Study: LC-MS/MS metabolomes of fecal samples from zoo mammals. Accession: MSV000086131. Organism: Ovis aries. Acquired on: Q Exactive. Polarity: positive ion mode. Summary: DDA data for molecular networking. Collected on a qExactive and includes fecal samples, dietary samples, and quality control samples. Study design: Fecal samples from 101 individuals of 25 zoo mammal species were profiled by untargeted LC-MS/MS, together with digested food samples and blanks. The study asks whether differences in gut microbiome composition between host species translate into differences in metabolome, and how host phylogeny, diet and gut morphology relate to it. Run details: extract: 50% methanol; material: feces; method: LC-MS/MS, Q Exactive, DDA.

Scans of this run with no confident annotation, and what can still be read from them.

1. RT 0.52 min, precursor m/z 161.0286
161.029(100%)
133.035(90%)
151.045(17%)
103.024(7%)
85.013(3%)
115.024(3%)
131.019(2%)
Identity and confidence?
Reads as magnesium adduct ion (MgC4H9O5+).

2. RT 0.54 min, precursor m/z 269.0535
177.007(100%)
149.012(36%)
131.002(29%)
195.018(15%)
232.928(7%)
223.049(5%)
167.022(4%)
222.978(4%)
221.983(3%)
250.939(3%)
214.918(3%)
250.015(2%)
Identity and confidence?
Reads as metal adduct ion.

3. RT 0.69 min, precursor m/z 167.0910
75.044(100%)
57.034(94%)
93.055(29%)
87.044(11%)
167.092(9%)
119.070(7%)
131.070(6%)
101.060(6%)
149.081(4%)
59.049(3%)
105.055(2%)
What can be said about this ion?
Likely Diglycerol, OCC(O)COCC(O)CO (C6H14O5, [M+H]+). Likely class: Glycerolipids.
Chance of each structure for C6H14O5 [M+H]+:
- Diglycerol, OCC(O)COCC(O)CO, p=0.74
- other, p=0.26
Peaks:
- 57.034: C3H5O+
- 75.044: C3H7O2+ loss of C3H8O3
- 87.044: C4H7O2+ loss of C2H8O3
- 93.055: C3H9O3+ loss of C3H6O2
- 101.060: C5H9O2+ loss of CH6O3
- 119.070: C5H11O3+ loss of CH4O2
- 131.070: C6H11O3+ loss of 2 H2O
- 149.081: C6H13O4+ loss of H2O
- 167.092: C6H15O5+ precursor

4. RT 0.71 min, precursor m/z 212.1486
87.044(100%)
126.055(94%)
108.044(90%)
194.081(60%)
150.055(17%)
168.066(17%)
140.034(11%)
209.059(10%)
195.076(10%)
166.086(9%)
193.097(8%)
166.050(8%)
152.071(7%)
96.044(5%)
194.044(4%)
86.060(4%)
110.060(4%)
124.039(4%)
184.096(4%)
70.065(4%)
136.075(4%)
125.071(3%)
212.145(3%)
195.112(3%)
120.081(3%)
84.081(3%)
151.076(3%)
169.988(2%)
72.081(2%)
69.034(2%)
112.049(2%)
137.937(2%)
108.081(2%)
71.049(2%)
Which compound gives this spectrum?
No formula scored well. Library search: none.

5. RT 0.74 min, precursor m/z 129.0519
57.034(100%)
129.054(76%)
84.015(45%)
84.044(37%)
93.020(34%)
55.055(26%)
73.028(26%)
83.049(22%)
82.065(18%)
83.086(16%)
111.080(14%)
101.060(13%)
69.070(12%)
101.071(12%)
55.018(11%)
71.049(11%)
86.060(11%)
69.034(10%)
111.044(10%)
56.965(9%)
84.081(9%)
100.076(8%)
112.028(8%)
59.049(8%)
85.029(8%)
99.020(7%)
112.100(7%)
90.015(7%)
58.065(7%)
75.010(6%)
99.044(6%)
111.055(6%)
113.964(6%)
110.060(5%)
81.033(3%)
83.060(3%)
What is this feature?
Fragments with one fitting formula: 85.029 C4H5O2+, 84.044 C4H6NO+, 73.028 C3H5O2+, 59.049 C3H7O+, 57.034 C3H5O+, 55.018 C3H3O+. No formula scored well. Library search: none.

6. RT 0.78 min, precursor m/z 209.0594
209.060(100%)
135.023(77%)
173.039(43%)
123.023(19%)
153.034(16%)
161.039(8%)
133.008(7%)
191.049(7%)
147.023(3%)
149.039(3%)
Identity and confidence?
Reads as calcium adduct ion (CaC8H13N2O2+). A better scan would help confirm this.

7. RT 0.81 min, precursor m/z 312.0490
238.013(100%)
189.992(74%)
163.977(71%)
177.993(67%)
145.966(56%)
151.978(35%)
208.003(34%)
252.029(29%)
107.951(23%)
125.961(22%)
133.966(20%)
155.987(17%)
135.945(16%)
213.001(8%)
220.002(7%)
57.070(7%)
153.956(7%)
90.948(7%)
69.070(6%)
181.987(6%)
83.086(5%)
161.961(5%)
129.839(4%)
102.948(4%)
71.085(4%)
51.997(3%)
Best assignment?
Reads as iron adduct ion (FeC9H20O8+).

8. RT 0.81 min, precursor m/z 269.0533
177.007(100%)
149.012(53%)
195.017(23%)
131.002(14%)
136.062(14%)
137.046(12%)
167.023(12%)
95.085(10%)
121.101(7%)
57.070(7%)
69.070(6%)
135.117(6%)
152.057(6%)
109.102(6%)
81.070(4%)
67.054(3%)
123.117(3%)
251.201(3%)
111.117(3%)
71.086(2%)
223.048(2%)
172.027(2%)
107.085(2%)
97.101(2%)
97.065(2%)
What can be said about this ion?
Reads as metal adduct ion.

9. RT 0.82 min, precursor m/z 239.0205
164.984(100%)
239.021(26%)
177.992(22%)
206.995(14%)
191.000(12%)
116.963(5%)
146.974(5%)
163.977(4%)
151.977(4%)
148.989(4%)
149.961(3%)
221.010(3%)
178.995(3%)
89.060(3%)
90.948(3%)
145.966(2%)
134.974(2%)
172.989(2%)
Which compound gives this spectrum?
Reads as iron adduct ion (FeC6H15O6+).

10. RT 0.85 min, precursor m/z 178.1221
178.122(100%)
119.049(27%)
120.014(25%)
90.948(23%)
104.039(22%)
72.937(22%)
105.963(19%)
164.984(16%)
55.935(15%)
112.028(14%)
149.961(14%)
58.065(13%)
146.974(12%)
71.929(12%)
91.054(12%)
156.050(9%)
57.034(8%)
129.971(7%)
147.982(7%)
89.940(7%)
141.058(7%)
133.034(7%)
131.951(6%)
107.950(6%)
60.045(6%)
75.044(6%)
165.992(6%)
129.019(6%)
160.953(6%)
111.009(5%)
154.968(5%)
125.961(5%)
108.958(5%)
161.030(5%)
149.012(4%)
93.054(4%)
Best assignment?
Ion formula C11H16NO+; adduct and structure open. A better scan would help confirm this. Some main peaks are unassigned, so the spectrum may be mixed.

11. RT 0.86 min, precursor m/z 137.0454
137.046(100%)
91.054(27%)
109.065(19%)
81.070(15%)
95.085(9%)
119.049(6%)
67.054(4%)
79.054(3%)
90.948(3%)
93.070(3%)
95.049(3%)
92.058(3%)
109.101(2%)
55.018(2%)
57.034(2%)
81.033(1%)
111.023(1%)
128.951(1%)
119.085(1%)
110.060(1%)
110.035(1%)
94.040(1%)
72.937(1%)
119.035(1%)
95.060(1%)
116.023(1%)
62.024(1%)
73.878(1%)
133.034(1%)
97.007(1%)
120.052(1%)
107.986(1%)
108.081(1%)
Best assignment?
Ion formula C5H5N4O+; adduct and structure open.

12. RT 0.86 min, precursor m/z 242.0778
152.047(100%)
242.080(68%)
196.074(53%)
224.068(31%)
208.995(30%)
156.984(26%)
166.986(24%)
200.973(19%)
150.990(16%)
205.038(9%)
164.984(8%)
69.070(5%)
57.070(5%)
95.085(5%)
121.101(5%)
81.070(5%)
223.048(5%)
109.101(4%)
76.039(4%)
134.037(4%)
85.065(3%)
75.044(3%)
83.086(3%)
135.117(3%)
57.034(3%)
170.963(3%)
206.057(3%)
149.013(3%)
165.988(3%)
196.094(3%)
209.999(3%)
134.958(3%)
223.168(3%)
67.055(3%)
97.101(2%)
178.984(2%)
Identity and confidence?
Tentative composition C12H13NNaO3+.
Chance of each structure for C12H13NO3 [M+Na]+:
- COc1ccc2[nH]c(C)c(CC(=O)O)c2c1, p=0.12
- Methyl 4-Methoxyindole-3-acetate, COC(=O)Cc1c[nH]c2cccc(OC)c12, p=0.03
- other, p=0.85
Peaks:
- 57.070: C4H9+
- 69.070: C5H9+
- 76.039: C2H6NO2+
- 81.070: C6H9+
- 95.085: C7H11+
- 121.101: C9H13+
- 152.047: C9H7NNa+ loss of C3H6O3
- 196.074: C11H11NNaO+ loss of CH2O2
- 224.068: C12H11NNaO2+ loss of H2O
- 242.080: C12H13NNaO3+ precursor

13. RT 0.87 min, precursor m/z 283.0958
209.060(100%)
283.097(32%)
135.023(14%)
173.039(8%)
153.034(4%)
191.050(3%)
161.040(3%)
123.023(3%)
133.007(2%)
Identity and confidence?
Tentative formulas, best first: C17H15O4+, score 0.85. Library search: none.

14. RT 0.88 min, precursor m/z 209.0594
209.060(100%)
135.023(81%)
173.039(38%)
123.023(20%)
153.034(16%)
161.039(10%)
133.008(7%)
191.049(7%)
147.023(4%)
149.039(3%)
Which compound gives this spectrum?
Reads as calcium adduct ion (CaC8H13N2O2+). A better scan would help confirm this.

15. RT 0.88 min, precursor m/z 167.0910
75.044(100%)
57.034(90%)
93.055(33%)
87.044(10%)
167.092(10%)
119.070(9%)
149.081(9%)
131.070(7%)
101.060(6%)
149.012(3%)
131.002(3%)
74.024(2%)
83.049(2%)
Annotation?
Likely Diglycerol, OCC(O)COCC(O)CO (C6H14O5, [M+H]+).
Chance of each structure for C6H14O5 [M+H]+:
- Diglycerol, OCC(O)COCC(O)CO, p=0.75
- other, p=0.25
Peaks:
- 57.034: C3H5O+
- 75.044: C3H7O2+ loss of C3H8O3
- 87.044: C4H7O2+ loss of C2H8O3
- 93.055: C3H9O3+ loss of C3H6O2
- 101.060: C5H9O2+ loss of CH6O3
- 119.070: C5H11O3+ loss of CH4O2
- 131.070: C6H11O3+ loss of 2 H2O
- 149.081: C6H13O4+ loss of H2O
- 167.092: C6H15O5+ precursor
